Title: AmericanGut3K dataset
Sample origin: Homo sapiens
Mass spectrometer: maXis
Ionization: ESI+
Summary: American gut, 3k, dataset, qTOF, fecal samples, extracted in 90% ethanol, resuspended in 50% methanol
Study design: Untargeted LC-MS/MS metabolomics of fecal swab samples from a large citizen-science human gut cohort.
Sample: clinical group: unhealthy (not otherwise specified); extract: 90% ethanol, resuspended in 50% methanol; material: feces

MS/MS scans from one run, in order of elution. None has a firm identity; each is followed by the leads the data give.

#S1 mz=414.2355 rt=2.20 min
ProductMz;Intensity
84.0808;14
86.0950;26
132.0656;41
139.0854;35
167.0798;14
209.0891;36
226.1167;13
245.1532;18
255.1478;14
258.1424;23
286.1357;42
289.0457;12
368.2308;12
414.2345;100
Neutral losses: CH2O2 to 368.2308. Fragments with one fitting formula: 132.0656 C5H10NO3+, 84.0808 C5H10N+.

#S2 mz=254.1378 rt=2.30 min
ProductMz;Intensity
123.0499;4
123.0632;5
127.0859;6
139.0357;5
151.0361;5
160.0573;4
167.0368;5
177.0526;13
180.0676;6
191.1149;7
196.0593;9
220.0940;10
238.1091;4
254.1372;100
Not annotated.

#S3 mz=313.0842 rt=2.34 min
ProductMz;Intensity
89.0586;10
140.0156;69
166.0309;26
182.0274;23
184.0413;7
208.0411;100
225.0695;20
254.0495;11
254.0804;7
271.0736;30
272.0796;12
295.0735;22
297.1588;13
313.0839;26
[M+H]+ of C13H16N2O5S, probably Acetaminophen mercapturate, CC(=O)Nc1ccc(O)c(SCC(NC(C)=O)C(=O)O)c1.
Possible structures for C13H16N2O5S [M+H]+ (probability): Acetaminophen mercapturate, CC(=O)Nc1ccc(O)c(SCC(NC(C)=O)C(=O)O)c1, p=0.70 | none of these, p=0.30
Fragment ions: 89.0586 = C4H9O2+ | 140.0156 = C6H6NOS+ (C7H11NO4 lost) | 166.0309 = C8H8NOS+ (C5H9NO4 lost) | 182.0274 = C8H8NO2S+ (C5H9NO3 lost) | 184.0413 = C8H10NO2S+ (C5H7NO3 lost) | 208.0411 = C10H10NO2S+ (C3H7NO3 lost) | 225.0695 = C10H13N2O2S+ (C3H4O3 lost) | 271.0736 = C11H15N2O4S+ (C2H2O lost) | 295.0735 = C13H15N2O4S+ (H2O lost) | 313.0839 = C13H17N2O5S+ (precursor)

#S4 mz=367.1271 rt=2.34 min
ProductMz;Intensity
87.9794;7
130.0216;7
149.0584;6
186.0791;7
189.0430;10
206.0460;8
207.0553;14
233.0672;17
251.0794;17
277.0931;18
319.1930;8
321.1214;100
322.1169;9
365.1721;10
Best ion formula, uncertain: C20H19N2O5+. A better scan would help confirm this.
Fragment ions: 149.0584 = C9H9O2+ | 207.0553 = C13H7N2O+ (C7H12O4 lost) | 233.0672 = C12H11NO4+• | 251.0794 = C15H11N2O2+ (C5H8O3 lost) | 277.0931 = C14H15NO5+• | 321.1214 = C19H17N2O3+ (CH2O2 lost)

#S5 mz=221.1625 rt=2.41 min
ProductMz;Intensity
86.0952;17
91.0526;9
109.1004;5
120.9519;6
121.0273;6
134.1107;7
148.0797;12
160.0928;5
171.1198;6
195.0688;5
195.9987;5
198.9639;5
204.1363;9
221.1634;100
Neutral losses: NH3 to 204.1363. Fragments with one fitting formula: 109.1004 C8H13+.

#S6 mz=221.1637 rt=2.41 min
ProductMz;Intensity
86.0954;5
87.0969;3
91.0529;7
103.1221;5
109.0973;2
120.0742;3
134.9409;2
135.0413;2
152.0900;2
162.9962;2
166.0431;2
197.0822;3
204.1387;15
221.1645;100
Best ion formula, uncertain: C13H21N2O+. A better scan would help confirm this.

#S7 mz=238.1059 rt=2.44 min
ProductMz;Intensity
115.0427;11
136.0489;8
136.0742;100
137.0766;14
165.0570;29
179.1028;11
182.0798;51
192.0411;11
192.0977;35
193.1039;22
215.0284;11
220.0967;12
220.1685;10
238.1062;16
Best ion formula, uncertain: C12H16NO4+. A better scan would help confirm this.

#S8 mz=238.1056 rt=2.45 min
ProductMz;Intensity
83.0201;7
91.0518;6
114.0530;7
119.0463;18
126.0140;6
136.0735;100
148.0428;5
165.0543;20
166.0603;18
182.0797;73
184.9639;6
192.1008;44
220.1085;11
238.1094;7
Likely formula C12H15NO4 ([M+H]+, ion C12H16NO4+). A better scan would help confirm this.
Fragment ions: 165.0543 = C9H9O3+ (C3H7NO lost) | 182.0797 = C9H12NO3+ (C3H4O lost) | 192.1008 = C11H14NO2+ (CH2O2 lost) | 238.1094 = C12H16NO4+ (precursor)

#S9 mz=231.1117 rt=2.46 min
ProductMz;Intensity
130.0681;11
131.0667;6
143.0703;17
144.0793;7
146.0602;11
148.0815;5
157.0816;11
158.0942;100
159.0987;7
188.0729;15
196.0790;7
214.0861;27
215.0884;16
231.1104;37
Ion formula C13H15N2O2+; adduct and structure open. A better scan would help confirm this. Much of the strong signal is not assigned to this ion.

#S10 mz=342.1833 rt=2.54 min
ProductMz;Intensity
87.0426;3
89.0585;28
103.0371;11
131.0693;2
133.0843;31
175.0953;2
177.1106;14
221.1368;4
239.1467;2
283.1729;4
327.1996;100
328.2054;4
Likely magnesium adduct ion: MgC18H28N3S+.

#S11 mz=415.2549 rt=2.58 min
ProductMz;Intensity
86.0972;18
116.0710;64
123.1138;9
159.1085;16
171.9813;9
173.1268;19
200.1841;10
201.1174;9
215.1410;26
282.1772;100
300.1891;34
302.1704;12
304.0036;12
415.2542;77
Fragments with one fitting formula: 116.0710 C5H10NO2+, 86.0972 C5H12N+.

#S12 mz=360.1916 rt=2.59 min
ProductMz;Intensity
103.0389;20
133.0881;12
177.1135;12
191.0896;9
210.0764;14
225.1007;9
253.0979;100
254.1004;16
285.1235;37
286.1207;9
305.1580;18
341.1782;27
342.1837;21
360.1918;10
Fragments with one fitting formula: 103.0389 C4H7O3+.

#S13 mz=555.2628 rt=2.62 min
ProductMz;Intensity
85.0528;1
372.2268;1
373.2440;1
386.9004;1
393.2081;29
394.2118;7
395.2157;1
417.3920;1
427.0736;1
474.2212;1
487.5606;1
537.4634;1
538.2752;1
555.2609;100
Likely formula C22H44O14 ([M+Na]+, ion C22H44NaO14+). This ion alone may not settle the call.
Fragment ions: 393.2081 = C16H34NaO9+ (C6H10O5 lost) | 555.2609 = C22H44NaO14+ (precursor)

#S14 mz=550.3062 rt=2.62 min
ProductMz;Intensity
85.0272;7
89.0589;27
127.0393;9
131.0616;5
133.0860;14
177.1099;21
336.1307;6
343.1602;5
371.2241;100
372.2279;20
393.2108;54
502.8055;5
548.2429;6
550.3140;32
Ion formula C22H48NO14+; adduct and structure open. A better scan would help confirm this.

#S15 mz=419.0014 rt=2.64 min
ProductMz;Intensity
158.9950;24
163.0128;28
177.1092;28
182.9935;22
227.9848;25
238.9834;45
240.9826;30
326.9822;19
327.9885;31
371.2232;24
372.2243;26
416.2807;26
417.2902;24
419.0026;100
Best ion formula, uncertain: C12H19Cl3NaO8+. A better scan would help confirm this.

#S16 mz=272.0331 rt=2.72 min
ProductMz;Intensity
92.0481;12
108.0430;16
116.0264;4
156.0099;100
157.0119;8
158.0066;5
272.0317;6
Best ion formula, uncertain: C9H11N4O2S2+. The selected precursor is its M+1 isotope peak.

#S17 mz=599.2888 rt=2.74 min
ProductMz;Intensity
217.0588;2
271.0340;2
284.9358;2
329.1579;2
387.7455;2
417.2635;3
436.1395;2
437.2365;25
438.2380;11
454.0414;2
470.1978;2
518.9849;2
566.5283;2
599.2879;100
Likely formula C24H48O15 ([M+Na]+, ion C24H48NaO15+). This ion alone may not settle the call.

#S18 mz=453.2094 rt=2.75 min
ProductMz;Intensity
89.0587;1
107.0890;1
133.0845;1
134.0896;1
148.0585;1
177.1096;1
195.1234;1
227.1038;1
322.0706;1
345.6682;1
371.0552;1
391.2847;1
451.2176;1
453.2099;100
Best ion formula, uncertain: C24H31F2O6+. A better scan would help confirm this.

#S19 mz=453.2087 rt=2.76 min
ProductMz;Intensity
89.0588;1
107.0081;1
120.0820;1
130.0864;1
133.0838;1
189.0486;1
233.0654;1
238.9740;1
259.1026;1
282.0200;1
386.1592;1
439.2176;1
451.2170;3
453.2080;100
Fragments with one fitting formula: 130.0864 C6H12NO2+, 89.0588 C4H9O2+.

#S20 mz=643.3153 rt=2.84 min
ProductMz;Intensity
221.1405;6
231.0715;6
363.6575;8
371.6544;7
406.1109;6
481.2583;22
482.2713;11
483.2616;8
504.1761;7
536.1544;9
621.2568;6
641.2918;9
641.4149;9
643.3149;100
Best ion formula, uncertain: C26H52NaO16+. A better scan would help confirm this.

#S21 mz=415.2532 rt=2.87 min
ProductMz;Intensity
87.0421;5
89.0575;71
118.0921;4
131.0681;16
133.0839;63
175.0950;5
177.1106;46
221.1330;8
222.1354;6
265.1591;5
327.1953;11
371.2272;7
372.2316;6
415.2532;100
Best ion formula, uncertain: C18H39O10+. Possibly formed in the source. Much of the strong signal is not assigned to this ion.

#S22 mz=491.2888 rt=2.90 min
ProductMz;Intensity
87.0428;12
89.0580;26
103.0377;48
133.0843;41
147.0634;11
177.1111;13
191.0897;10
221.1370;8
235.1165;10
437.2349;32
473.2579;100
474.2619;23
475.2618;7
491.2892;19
Best ion formula, uncertain: C28H44O5P+. This spectrum alone may not be enough to confirm it. Much of the strong signal is not assigned to this ion.

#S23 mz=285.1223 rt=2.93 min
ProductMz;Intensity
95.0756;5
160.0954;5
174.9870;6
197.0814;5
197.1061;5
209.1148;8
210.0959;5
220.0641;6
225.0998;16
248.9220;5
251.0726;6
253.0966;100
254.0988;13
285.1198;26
Best ion formula, uncertain: C16H17N2O3+.
Fragment ions: 197.1061 = C13H13N2+ (C3H4O3 lost) | 253.0966 = C15H13N2O2+ (CH4O lost) | 285.1198 = C16H17N2O3+ (precursor)

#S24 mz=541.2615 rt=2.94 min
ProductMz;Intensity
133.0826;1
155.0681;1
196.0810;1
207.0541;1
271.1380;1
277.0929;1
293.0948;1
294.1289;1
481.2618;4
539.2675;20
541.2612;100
Best ion formula, uncertain: C22H46KO12+. A better scan would help confirm this.

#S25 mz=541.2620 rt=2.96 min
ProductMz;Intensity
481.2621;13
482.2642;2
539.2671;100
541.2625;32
Best ion formula, uncertain: C22H46KO12+. A better scan would help confirm this. Much of the strong signal is not assigned to this ion.

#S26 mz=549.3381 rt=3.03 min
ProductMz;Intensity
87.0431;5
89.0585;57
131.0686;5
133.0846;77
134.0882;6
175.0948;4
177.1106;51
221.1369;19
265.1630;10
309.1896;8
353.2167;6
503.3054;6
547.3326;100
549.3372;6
Fragments with one fitting formula: 89.0585 C4H9O2+, 87.0431 C4H7O2+.

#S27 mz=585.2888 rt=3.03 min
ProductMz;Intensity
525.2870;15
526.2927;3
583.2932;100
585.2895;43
Best ion formula, uncertain: C24H50KO13+. A better scan would help confirm this. Much of the strong signal is not assigned to this ion.

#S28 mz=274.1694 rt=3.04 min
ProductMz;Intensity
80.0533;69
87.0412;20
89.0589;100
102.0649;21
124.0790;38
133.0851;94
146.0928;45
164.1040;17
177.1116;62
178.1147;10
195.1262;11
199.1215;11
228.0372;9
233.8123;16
Not annotated.

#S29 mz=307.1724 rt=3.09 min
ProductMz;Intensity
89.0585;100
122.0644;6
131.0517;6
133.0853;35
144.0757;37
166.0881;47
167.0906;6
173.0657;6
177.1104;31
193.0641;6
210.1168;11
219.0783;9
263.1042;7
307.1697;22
Fragments with one fitting formula: 144.0757 C5H10N3O2+, 89.0585 C4H9O2+.
